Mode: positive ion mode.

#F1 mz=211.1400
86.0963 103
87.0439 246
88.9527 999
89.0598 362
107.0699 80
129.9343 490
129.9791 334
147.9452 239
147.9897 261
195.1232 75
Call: Fragments with one fitting formula: 89.0598 C4H9O2+, 87.0439 C4H7O2+, 86.0963 C5H12N+. Commonly read as 89.0598 (polyethylene glycol unit), though other structures fit. Formula: undetermined. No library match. RT 502 s.

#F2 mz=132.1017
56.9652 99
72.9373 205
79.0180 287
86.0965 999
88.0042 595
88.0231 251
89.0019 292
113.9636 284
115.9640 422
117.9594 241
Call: Ion C6H14NO2+, likely [M+H]+ of C6H13NO2; structure open. Much of the strong signal is not assigned to this ion. RT 503 s.

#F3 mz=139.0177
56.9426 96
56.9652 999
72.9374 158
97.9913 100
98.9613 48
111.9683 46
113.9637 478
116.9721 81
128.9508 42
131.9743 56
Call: Reads as inorganic or metal-containing ion. RT 504 s.

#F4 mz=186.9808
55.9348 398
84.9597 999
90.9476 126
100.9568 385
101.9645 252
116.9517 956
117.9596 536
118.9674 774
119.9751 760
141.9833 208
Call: Reads as inorganic or metal-containing ion. RT 504 s.

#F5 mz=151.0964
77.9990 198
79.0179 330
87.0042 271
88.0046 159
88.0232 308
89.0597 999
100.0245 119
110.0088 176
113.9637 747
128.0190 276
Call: Tentatively Triethylene glycol, OCCOCCOCCO (C6H14O4, [M+H]+). Much of the strong signal is not assigned to this ion. RT 506 s.

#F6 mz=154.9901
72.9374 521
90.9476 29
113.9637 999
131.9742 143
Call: Reads as inorganic or metal-containing ion. RT 506 s.

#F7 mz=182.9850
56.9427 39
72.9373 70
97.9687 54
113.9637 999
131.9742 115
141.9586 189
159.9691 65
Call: Reads as inorganic or metal-containing ion. RT 506 s.

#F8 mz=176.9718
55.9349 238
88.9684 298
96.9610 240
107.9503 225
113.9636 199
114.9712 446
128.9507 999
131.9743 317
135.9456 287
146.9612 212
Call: Reads as inorganic or metal-containing ion. RT 506 s.

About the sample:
Source given for the study: environmental samples
MS platform: Q Exactive
Preparation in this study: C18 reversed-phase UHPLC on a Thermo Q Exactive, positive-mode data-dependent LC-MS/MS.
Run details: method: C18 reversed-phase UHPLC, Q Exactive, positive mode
Title: EMP 500 Metabolomics
